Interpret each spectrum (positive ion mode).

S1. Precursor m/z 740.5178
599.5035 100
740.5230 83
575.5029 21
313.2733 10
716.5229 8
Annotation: Best ion formula, uncertain: C41H75NO8P+. (p = 0.82). It comes off at 387 s.
Peak assignments: 313.2733 C19H37O3+; 575.5029 C37H67O4+ (loss of C4H8NO4P); 599.5035 C39H67O4+ (loss of C2H8NO4P); 740.5230 C41H75NO8P+ precursor

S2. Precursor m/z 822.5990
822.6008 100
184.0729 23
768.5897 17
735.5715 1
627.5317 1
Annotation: Best ion formula, uncertain: C47H85NO8P+. Class: Glycerophospholipids. (p = 0.76). It comes off at 406 s.
Peak assignments: 184.0729 C5H15NO4P+; 768.5897 C44H83NO7P+ (loss of C3H2O); 822.6008 C47H85NO8P+ precursor

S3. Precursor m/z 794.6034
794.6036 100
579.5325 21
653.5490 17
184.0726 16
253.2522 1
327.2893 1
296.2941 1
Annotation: Likely the lipid PC O-36:2 (C44H86NO7P, [M+Na]+). This ion alone may not settle the call. (p = 0.88). It comes off at 438 s.

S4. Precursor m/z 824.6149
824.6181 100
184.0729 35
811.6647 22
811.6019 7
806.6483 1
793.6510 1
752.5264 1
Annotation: Best ion formula, uncertain: C47H87NO8P+. Class: Glycerophospholipids. (p = 0.79). It comes off at 442 s.
Peak assignments: 184.0729 C5H15NO4P+; 824.6181 C47H87NO8P+ precursor

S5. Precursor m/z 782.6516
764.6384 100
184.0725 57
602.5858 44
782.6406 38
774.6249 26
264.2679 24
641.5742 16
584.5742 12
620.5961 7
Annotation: Losses from the precursor: H2O to 764.6384, C6H12O6 to 602.5858. It comes off at 446 s.

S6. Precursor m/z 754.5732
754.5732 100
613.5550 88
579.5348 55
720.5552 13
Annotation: Best ion formula, uncertain: C43H81NO7P+. (p = 0.85). It comes off at 449 s.
Peak assignments: 579.5348 C37H71O4+ (loss of C6H10NO3P); 613.5550 C41H73O3+ (loss of C2H8NO4P); 754.5732 C43H81NO7P+ precursor

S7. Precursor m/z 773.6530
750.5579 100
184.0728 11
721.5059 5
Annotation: Best ion formula, uncertain: C44H90N2O6P+. Some main peaks are unassigned, so the spectrum may be mixed. It comes off at 459 s.

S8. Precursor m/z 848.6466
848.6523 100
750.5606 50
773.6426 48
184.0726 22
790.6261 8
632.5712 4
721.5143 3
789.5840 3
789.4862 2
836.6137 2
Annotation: Best ion formula, uncertain: C50H91NO7P+. A better scan would help confirm this. (p = 0.67). It comes off at 460 s.
Peak assignments: 184.0726 C5H15NO4P+; 632.5712 C37H79NO4P+; 721.5143 C42H74O7P+ (loss of C8H17N); 750.5606 C47H77NO4P+ (loss of C3H14O3); 789.5840 C47H82O7P+ (loss of C3H9N); 790.6261 C48H87O6P+•; 848.6523 C50H91NO7P+ precursor

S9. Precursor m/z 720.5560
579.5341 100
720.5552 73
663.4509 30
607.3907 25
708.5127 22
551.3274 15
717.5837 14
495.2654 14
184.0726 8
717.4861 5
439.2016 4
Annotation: Composition C39H79NO8P+; not identified further. It comes off at 461 s.

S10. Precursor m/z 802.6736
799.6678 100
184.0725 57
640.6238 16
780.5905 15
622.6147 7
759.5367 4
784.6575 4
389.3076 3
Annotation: Best ion formula, uncertain: C45H93N3O6P+. This ion alone may not settle the call. It comes off at 464 s.

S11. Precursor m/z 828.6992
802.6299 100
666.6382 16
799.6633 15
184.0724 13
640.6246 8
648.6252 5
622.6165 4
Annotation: Best ion formula, uncertain: C48H94NO9+. A better scan would help confirm this. Some main peaks are unassigned, so the spectrum may be mixed. It comes off at 464 s.

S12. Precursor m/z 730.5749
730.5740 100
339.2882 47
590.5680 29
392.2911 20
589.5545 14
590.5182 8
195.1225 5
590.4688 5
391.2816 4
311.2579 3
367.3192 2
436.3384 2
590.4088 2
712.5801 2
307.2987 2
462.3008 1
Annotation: Tentatively the lipid PE O-36:2 (C41H80NO7P, [M+H]+). (p = 0.50). It comes off at 469 s.
Peak assignments: 311.2579 C19H35O3+; 339.2882 C21H39O3+; 367.3192 C23H43O3+; 391.2816 C24H39O4+; 392.2911 C20H43NO4P+; 589.5545 C39H73O3+ (loss of C2H8NO4P); 730.5740 C41H81NO7P+ precursor

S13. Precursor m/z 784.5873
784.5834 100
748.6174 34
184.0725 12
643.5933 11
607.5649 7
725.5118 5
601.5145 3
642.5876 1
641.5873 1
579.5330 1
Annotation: Best ion formula, uncertain: C44H83NO8P+. (p = 0.79). It comes off at 469 s.
Peak assignments: 184.0725 C5H15NO4P+; 607.5649 C39H75O4+ (loss of C5H8NO4P); 725.5118 C41H74O8P+ (loss of C3H9N); 784.5834 C44H83NO8P+ precursor

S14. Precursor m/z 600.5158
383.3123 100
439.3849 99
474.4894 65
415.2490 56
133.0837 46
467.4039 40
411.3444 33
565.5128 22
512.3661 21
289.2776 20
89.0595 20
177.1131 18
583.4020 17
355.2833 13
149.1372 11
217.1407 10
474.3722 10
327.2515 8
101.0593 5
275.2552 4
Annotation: Best ion formula, uncertain: C35H70NO6+. A better scan would help confirm this. It comes off at 471 s.

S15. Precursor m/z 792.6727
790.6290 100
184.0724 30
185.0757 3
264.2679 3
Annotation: Best ion formula, uncertain: C48H90NO7+. It comes off at 479 s.

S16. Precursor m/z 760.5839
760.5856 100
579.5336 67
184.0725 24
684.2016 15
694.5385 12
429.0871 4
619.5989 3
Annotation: C42H83NO8P+; most likely C42H82NO8P as [M+H]+. No structure assigned. A better scan would help confirm this. (p = 0.81). It comes off at 486 s.
Peak assignments: 184.0725 C5H15NO4P+; 579.5336 C37H71O4+ (loss of C5H12NO4P); 694.5385 C37H77NO8P+ (loss of C5H6); 760.5856 C42H83NO8P+ precursor

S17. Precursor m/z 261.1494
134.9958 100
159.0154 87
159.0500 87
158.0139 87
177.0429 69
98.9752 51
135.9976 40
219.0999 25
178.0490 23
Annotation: Composition C16H21O3+; not identified further. This ion alone may not settle the call. It comes off at 488 s.

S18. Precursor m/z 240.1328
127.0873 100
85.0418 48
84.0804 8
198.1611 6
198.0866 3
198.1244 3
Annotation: Low-mass fragments fit 127.0873 C6H11N2O+, 84.0804 C5H10N+. It comes off at 491 s.

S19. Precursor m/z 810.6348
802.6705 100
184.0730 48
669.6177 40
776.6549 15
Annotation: Best ion formula, uncertain: C47H89NO7P+. It comes off at 503 s.

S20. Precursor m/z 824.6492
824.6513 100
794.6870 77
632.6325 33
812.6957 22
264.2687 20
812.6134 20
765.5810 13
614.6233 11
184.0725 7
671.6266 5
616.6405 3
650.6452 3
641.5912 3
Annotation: Best ion formula, uncertain: C46H92NNaO7P+. This ion alone may not settle the call. It comes off at 506 s.

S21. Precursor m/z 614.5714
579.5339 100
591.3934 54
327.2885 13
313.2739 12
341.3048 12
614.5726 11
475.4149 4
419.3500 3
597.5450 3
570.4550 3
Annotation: Best ion formula, uncertain: C37H76NO5+. It comes off at 509 s.
Peak assignments: 313.2739 C19H37O3+; 327.2885 C20H39O3+; 341.3048 C21H41O3+; 579.5339 C37H71O4+ (loss of H2O + NH3); 614.5726 C37H76NO5+ precursor

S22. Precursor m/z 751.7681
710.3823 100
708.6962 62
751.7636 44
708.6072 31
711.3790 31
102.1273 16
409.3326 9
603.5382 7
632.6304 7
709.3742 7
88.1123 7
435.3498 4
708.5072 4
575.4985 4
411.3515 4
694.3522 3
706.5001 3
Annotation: Low-mass fragments fit 102.1273 C6H16N+, 88.1123 C5H14N+. It comes off at 540 s.

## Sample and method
Organism or sample type: Mus musculus
Time: 10 months
Material: plasma
Treatment: maternal Mediterranean diet plus BPA
Dataset: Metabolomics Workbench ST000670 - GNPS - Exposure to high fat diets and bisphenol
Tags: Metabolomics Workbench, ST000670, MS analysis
